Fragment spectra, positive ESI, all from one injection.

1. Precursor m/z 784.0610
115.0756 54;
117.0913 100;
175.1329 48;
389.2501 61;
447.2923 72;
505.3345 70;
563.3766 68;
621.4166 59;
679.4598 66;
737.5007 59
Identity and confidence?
Low-mass fragments fit 117.0913 C6H13O2+, 115.0756 C6H11O2+. Observed at 4549 s.

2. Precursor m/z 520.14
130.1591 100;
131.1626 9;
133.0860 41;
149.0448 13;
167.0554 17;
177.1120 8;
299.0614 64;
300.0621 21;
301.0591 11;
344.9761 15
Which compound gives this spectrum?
Likely siloxane background ion. This scan alone may not settle the call. Observed at 4550 s.

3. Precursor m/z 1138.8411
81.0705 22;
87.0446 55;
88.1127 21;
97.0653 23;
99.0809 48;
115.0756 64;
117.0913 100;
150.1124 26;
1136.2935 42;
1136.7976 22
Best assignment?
Low-mass fragments fit 150.1124 C6H16NO3+, 117.0913 C6H13O2+, 115.0756 C6H11O2+, 99.0809 C6H11O+, 97.0653 C6H9O+, 88.1127 C5H14N+, 87.0446 C4H7O2+, 81.0705 C6H9+. Observed at 4568 s.

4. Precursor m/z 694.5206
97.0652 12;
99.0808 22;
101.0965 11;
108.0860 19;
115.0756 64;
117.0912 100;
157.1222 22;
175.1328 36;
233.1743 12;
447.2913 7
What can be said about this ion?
Low-mass fragments fit 115.0756 C6H11O2+, 101.0965 C6H13O+, 99.0808 C6H11O+, 97.0652 C6H9O+. Observed at 4553 s.

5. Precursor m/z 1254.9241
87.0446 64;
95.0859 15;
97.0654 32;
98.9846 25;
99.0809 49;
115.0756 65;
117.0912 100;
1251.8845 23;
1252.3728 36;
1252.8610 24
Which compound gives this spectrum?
Low-mass fragments fit 117.0912 C6H13O2+, 115.0756 C6H11O2+, 99.0809 C6H11O+, 97.0654 C6H9O+, 95.0859 C7H11+, 87.0446 C4H7O2+. Observed at 4570 s.

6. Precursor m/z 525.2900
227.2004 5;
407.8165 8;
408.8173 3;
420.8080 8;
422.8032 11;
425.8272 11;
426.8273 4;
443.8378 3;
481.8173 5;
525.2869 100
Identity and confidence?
No confident match or formula. Observed at 4540 s.

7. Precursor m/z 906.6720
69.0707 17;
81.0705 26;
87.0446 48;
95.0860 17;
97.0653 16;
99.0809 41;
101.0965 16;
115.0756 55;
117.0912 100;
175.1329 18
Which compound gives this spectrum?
Low-mass fragments fit 117.0912 C6H13O2+, 115.0756 C6H11O2+, 101.0965 C6H13O+, 99.0809 C6H11O+, 97.0653 C6H9O+, 95.0860 C7H11+, 87.0446 C4H7O2+, 81.0705 C6H9+, 69.0707 C5H9+. Observed at 4553 s.

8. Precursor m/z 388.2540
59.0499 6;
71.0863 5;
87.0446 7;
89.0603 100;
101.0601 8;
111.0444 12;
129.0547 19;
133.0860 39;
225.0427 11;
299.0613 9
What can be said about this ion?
Low-mass fragments fit 111.0444 C6H7O2+, 101.0601 C5H9O2+, 89.0603 C4H9O2+, 87.0446 C4H7O2+, 59.0499 C3H7O+. Commonly read as 89.0603 (polyethylene glycol unit), though other structures fit. Observed at 4563 s.

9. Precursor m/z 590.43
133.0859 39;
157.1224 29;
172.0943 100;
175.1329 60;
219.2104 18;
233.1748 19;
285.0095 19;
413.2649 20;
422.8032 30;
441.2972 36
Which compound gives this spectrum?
No annotation. Observed at 4547 s.

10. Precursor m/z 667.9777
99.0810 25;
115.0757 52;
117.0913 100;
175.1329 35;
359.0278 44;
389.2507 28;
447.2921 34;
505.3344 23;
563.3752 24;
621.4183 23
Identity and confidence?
Low-mass fragments fit 117.0913 C6H13O2+, 115.0757 C6H11O2+, 99.0810 C6H11O+. Observed at 4540 s.

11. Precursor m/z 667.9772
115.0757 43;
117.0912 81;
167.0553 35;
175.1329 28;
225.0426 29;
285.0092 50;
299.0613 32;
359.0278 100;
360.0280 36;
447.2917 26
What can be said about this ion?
Low-mass fragments fit 117.0912 C6H13O2+, 115.0757 C6H11O2+. Observed at 4571 s.

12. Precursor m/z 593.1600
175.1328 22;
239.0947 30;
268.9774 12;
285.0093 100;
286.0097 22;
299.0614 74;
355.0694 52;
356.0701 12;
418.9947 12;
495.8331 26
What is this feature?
Likely siloxane background ion. Observed at 4549 s.

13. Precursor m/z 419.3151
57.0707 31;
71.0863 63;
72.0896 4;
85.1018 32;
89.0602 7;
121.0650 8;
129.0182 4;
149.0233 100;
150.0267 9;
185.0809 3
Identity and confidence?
Low-mass fragments fit 89.0602 C4H9O2+, 85.1018 C6H13+, 71.0863 C5H11+, 57.0707 C4H9+. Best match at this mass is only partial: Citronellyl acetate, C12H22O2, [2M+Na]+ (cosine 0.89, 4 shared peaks). Observed at 4551 s.

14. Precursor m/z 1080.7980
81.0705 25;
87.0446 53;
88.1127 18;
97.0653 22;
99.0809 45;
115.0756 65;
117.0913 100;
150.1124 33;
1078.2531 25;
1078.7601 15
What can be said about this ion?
Low-mass fragments fit 150.1124 C6H16NO3+, 117.0913 C6H13O2+, 115.0756 C6H11O2+, 99.0809 C6H11O+, 97.0653 C6H9O+, 88.1127 C5H14N+, 87.0446 C4H7O2+, 81.0705 C6H9+. Observed at 4549 s.

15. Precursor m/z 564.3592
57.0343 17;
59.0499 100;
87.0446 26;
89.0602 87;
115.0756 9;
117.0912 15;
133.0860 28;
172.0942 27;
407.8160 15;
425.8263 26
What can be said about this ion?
Low-mass fragments fit 115.0756 C6H11O2+, 89.0602 C4H9O2+, 87.0446 C4H7O2+, 59.0499 C3H7O+, 57.0343 C3H5O+. Commonly read as 89.0602 (polyethylene glycol unit), though other structures fit. Observed at 4575 s.

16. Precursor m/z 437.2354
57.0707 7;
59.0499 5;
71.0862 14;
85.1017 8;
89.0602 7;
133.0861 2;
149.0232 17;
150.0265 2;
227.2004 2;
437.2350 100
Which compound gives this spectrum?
Low-mass fragments fit 89.0602 C4H9O2+, 85.1017 C6H13+, 71.0862 C5H11+, 59.0499 C3H7O+, 57.0707 C4H9+. Commonly read as 89.0602 (polyethylene glycol unit), though other structures fit. Observed at 4575 s.

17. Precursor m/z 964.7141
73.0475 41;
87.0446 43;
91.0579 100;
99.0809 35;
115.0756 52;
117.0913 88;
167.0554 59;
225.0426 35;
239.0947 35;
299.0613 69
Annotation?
Low-mass fragments fit 117.0913 C6H13O2+, 115.0756 C6H11O2+, 99.0809 C6H11O+, 87.0446 C4H7O2+. Observed at 4546 s.

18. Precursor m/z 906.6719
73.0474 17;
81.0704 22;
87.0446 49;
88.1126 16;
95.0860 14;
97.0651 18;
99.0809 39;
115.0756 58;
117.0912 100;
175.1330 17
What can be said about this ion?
Low-mass fragments fit 115.0756 C6H11O2+, 99.0809 C6H11O+, 97.0651 C6H9O+, 95.0860 C7H11+, 88.1126 C5H14N+, 87.0446 C4H7O2+, 81.0704 C6H9+. Observed at 4575 s.

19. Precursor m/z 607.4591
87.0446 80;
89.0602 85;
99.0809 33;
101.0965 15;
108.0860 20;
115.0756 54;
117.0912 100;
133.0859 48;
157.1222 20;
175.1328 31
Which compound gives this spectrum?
Low-mass fragments fit 115.0756 C6H11O2+, 101.0965 C6H13O+, 99.0809 C6H11O+, 89.0602 C4H9O2+, 87.0446 C4H7O2+. Commonly read as 89.0602 (polyethylene glycol unit), though other structures fit. Observed at 4555 s.

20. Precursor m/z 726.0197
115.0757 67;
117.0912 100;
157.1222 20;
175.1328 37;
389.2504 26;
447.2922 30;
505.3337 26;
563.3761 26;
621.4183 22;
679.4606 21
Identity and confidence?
Low-mass fragments fit 117.0912 C6H13O2+, 115.0757 C6H11O2+. Observed at 4556 s.

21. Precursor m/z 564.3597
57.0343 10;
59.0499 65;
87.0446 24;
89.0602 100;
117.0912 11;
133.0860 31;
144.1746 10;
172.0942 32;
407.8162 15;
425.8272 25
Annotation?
Low-mass fragments fit 89.0602 C4H9O2+, 87.0446 C4H7O2+, 59.0499 C3H7O+, 57.0343 C3H5O+. Commonly read as 89.0602 (polyethylene glycol unit), though other structures fit. Observed at 4552 s.

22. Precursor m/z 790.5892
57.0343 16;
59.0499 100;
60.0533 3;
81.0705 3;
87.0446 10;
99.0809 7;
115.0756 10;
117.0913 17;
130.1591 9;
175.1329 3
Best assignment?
Low-mass fragments fit 130.1591 C8H20N+, 117.0913 C6H13O2+, 115.0756 C6H11O2+, 99.0809 C6H11O+, 87.0446 C4H7O2+, 59.0499 C3H7O+, 57.0343 C3H5O+. Observed at 4545 s.

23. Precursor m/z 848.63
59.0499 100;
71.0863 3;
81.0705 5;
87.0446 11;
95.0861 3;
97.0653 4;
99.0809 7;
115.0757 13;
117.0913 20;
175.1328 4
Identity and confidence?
Low-mass fragments fit 117.0913 C6H13O2+, 115.0757 C6H11O2+, 99.0809 C6H11O+, 87.0446 C4H7O2+, 81.0705 C6H9+, 59.0499 C3H7O+. Observed at 4566 s.

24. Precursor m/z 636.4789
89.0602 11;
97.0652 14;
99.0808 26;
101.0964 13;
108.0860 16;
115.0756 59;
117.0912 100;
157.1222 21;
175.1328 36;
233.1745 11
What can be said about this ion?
Low-mass fragments fit 101.0964 C6H13O+, 99.0808 C6H11O+, 97.0652 C6H9O+, 89.0602 C4H9O2+. Observed at 4571 s.

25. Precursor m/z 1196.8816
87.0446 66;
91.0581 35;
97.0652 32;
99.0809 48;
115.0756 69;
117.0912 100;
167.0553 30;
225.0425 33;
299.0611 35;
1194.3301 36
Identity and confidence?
Low-mass fragments fit 115.0756 C6H11O2+, 99.0809 C6H11O+, 97.0652 C6H9O+, 87.0446 C4H7O2+. Observed at 4578 s.

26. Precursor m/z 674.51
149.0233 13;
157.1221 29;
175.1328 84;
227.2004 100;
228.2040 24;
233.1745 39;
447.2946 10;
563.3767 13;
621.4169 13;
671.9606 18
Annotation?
No annotation. Observed at 4555 s.

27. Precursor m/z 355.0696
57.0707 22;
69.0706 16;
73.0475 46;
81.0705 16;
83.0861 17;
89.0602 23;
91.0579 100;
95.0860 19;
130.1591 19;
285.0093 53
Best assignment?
Low-mass fragments fit 130.1591 C8H20N+, 95.0860 C7H11+, 89.0602 C4H9O2+, 83.0861 C6H11+, 81.0705 C6H9+, 69.0706 C5H9+, 57.0707 C4H9+. Commonly read as 89.0602 (polyethylene glycol unit), though other structures fit. Observed at 4550 s.

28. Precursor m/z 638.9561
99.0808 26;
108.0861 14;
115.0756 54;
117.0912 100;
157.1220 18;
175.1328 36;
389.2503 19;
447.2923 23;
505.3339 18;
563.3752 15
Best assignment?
Low-mass fragments fit 115.0756 C6H11O2+, 99.0808 C6H11O+. Observed at 4577 s.

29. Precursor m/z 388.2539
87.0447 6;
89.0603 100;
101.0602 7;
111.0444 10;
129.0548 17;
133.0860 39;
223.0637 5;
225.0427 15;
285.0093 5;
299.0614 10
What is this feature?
Low-mass fragments fit 111.0444 C6H7O2+, 101.0602 C5H9O2+, 89.0603 C4H9O2+, 87.0447 C4H7O2+. Commonly read as 89.0603 (polyethylene glycol unit), though other structures fit. Observed at 4541 s.

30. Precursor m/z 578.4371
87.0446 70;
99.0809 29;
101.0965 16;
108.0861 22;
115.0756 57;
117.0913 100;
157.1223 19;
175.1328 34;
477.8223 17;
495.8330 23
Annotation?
Low-mass fragments fit 117.0913 C6H13O2+, 115.0756 C6H11O2+, 101.0965 C6H13O+, 99.0809 C6H11O+, 87.0446 C4H7O2+. Observed at 4572 s.

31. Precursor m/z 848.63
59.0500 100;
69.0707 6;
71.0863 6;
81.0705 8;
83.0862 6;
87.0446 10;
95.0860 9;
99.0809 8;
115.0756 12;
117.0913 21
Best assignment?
Low-mass fragments fit 117.0913 C6H13O2+, 115.0756 C6H11O2+, 99.0809 C6H11O+, 95.0860 C7H11+, 87.0446 C4H7O2+, 83.0862 C6H11+, 81.0705 C6H9+, 71.0863 C5H11+, 69.0707 C5H9+, 59.0500 C3H7O+. Observed at 4539 s.

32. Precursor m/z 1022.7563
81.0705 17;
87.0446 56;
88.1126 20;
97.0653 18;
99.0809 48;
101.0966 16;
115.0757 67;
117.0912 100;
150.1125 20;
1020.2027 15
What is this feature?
Low-mass fragments fit 150.1125 C6H16NO3+, 115.0757 C6H11O2+, 101.0966 C6H13O+, 99.0809 C6H11O+, 97.0653 C6H9O+, 88.1126 C5H14N+, 87.0446 C4H7O2+, 81.0705 C6H9+. Observed at 4563 s.

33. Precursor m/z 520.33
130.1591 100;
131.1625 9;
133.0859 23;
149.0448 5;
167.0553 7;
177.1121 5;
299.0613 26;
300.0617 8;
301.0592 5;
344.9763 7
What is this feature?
Likely siloxane background ion. This scan alone may not settle the call. Observed at 4561 s.

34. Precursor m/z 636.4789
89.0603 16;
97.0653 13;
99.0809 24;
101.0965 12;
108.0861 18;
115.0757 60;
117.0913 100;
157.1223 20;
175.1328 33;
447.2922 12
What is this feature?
Low-mass fragments fit 117.0913 C6H13O2+, 115.0757 C6H11O2+, 101.0965 C6H13O+, 99.0809 C6H11O+, 97.0653 C6H9O+, 89.0603 C4H9O2+. Commonly read as 89.0603 (polyethylene glycol unit), though other structures fit. Observed at 4548 s.

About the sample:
Sample origin: Theonella swinhoei
Mass spectrometer: Q Exactive
Preparation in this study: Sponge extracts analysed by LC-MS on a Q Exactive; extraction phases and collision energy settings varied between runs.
Project: Theonella swinhoei (white chemotype)
Accession: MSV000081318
